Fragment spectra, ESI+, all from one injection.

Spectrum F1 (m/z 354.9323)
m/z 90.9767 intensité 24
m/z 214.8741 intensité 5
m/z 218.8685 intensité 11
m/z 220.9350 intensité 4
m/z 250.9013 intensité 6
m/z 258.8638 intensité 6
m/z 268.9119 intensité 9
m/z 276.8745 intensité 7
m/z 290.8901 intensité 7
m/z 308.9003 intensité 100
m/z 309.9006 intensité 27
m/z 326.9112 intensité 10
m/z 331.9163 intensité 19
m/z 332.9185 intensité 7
Likely inorganic or metal-containing ion. (p = 0.80). Eluted at 9.7 min.

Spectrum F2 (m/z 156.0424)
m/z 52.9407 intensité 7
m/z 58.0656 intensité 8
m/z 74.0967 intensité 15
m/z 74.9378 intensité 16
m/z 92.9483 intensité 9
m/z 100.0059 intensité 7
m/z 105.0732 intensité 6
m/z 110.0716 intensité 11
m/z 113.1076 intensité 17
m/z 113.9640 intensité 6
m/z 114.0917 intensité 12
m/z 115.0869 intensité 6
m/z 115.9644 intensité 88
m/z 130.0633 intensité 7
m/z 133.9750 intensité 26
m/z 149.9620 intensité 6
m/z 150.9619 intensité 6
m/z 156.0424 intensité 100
Likely inorganic or metal-containing ion. This scan alone may not settle the call. (p = 0.78). Eluted at 9.7 min.

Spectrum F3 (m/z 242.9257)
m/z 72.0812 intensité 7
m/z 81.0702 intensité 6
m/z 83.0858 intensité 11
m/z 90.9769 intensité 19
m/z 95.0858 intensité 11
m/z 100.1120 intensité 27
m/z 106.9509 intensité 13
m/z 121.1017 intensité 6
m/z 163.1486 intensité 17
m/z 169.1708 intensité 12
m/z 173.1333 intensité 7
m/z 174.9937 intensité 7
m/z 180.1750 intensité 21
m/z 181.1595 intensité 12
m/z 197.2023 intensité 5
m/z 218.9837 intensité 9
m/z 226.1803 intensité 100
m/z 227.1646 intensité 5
Likely salt cluster ion: C3HO4F3Na2K+. This scan alone may not settle the call. (p = 0.95). Eluted at 9.7 min.

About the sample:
Mass spectrometer: Q Exactive
Sample metadata: run type: blank
Project: Nicotine Feeding Response Metabolomics
